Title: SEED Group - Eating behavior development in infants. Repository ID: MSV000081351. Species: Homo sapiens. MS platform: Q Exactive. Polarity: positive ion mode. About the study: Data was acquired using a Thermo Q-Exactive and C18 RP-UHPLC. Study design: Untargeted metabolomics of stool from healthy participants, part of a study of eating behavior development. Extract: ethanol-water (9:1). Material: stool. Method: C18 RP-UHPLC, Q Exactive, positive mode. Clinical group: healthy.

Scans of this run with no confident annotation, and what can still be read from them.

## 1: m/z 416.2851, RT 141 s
87.0441 6 C4H7O2+
89.0597 100 C4H9O2+
90.0629 2
103.0389 18 C4H7O3+
131.0703 2
133.0859 76
134.0893 3
177.1121 25 C8H17O4+
221.1385 4
283.1745 4 C12H27O7+ (C6H15NO2 lost)
327.2010 3
371.2276 34 C16H35O9+ (C2H7N lost)
372.2308 3
416.2855 6 C18H42NO9+ (precursor)
Interpretation: Ion C18H42NO9+, likely [M+NH4]+ of C18H38O9; structure open.
Chance of each structure for C18H38O9 [M+NH4]+: 41% 3,6,9,12,15,18,21,24-octaoxahexacosan-1-ol, CCOCCOCCOCCOCCOCCOCCOCCOCCO; 59% not listed

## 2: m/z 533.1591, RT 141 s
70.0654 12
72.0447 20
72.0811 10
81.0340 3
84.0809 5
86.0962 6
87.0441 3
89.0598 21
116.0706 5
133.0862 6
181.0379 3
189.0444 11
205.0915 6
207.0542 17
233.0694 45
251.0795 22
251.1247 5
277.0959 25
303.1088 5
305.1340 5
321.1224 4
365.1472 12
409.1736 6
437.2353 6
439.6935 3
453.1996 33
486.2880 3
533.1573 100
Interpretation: Small ions: 116.0706 C5H10NO2+, 89.0598 C4H9O2+, 87.0441 C4H7O2+, 86.0962 C5H12N+, 84.0809 C5H10N+, 81.0340 C5H5O+, 72.0811 C4H10N+, 72.0447 C3H6NO+, 70.0654 C4H8N+. Often a marker: 89.0598 (polyethylene glycol unit), 70.0654 (proline immonium); isomers are possible.

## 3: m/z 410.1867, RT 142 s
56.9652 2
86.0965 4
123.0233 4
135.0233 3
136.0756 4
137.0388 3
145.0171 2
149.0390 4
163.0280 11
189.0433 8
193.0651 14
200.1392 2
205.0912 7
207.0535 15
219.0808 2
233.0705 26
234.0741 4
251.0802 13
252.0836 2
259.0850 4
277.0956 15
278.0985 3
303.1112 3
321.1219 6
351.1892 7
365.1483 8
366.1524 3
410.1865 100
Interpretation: Small ions: 136.0756 C8H10NO+, 86.0965 C5H12N+. Often a marker: 86.0965 (leucine or isoleucine immonium); isomers are possible.

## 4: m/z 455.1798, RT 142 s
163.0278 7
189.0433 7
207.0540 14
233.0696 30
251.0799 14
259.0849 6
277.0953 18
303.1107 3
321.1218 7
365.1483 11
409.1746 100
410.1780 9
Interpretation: Reads as metal adduct ion.

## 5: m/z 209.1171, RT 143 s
56.9652 18
69.0702 14 C5H9+ (C7H8O3 lost)
71.0494 18 C4H7O+ (C8H10O2 lost)
79.0544 17 C6H7+ (C6H10O3 lost)
84.9597 10
93.0699 23 C7H9+ (C5H8O3 lost)
105.0699 15 C8H9+ (C4H8O3 lost)
107.0856 37 C8H11+ (C4H6O3 lost)
112.0757 10
121.0649 29 C8H9O+ (C4H8O2 lost)
121.1011 25 C9H13+ (C3H4O3 lost)
122.0600 11
131.0856 100 C10H11+ (C2H6O3 lost)
145.1012 34 C11H13+ (CH2O2 + H2O lost)
149.0962 73 C10H13O+ (C2H4O2 lost)
153.0548 11 C8H9O3+ (C4H8 lost)
155.0541 16
163.1117 27 C11H15O+ (CH2O2 lost)
164.1065 10
165.0598 17
174.9849 12
184.9693 38
185.9692 18
186.9648 16
187.0727 24
191.1064 29 C12H15O2+ (H2O lost)
203.9384 9
209.1173 38 C12H17O3+ (precursor)
Interpretation: Tentatively 12-hydroxyjasmonic acid, O=C(O)CC1CCC(=O)C1CC=CCCO or a related isomer (C12H18O4, [M+H-H2O]+).
Chance of each structure for C12H18O4 [M+H-H2O]+: 22% 12-hydroxyjasmonic acid, O=C(O)CC1CCC(=O)C1CC=CCCO; 6% 4'-hydroxyjasmonic acid, CC(O)C=CCC1C(=O)CCC1CC(=O)O; 72% not listed

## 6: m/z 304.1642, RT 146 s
55.0548 2
70.0654 2
72.0811 20 C4H10N+
98.0600 4 C5H8NO+
116.0706 9 C5H10NO2+ (C11H12N2O lost)
127.0868 2
130.0652 17 C9H8N+ (C7H14N2O3 lost)
132.0808 30 C9H10N+ (C7H12N2O3 lost)
144.0808 42 C10H10N+ (C6H12N2O3 lost)
144.1382 3
145.0845 2
159.0918 100 C10H11N2+ (C6H11NO3 lost)
160.0760 2
160.0953 5
170.0601 23 C11H8NO+ (C5H14N2O2 lost)
188.0708 10 C11H10NO2+ (C5H12N2O lost)
205.0974 5 C11H13N2O2+ (C5H9NO lost)
218.0464 2
231.0540 23
241.1336 3
259.1437 7 C15H19N2O2+ (CH3NO lost)
281.0468 2
287.1386 53 C16H19N2O3+ (NH3 lost)
288.1418 4
304.1665 5 C16H22N3O3+ (precursor)
Interpretation: [M+H]+ of C16H21N3O3; probably tryptophylvaline, CC(C)C(NC(=O)C(N)Cc1c[nH]c2ccccc12)C(=O)O or a near isomer.
Chance of each structure for C16H21N3O3 [M+H]+: 74% tryptophylvaline, CC(C)C(NC(=O)C(N)Cc1c[nH]c2ccccc12)C(=O)O; 26% not listed

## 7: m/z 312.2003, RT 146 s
59.0496 10 C3H7O+
87.0441 100 C4H7O2+
89.0597 86 C4H9O2+
103.0753 13 C5H11O2+
107.0703 7 C4H11O3+
119.0702 3
121.0859 4
131.0703 31 C6H11O3+ (C7H19NO4 lost)
133.0859 53
147.1017 2
175.0964 24
177.1121 9 C8H17O4+ (C5H13NO3 lost)
184.9692 8
207.1230 4 C9H19O5+ (C4H11NO2 lost)
209.1385 7 C9H21O5+ (C4H9NO2 lost)
219.1229 4 C10H19O5+ (C3H11NO2 lost)
221.1395 2
253.0317 6
283.1746 2
295.1749 5 C13H27O7+ (NH3 lost)
312.2010 27 C13H30NO7+ (precursor)
Interpretation: Ion C13H30NO7+, likely [M+NH4]+ of C13H26O7; structure open.
Chance of each structure for C13H26O7 [M+NH4]+: 29% COCCOCCOCCOCCOCCC(=O)OC; 4% OCCOCCOCCOCCOCCOCC1CO1; 4% COCCOCCOCCOCCOCCOCC=O; 63% not listed

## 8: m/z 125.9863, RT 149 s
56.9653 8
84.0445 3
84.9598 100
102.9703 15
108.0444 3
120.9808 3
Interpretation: Probably not a sample metabolite as such: calcium adduct ion, CaC3H4NO2+.
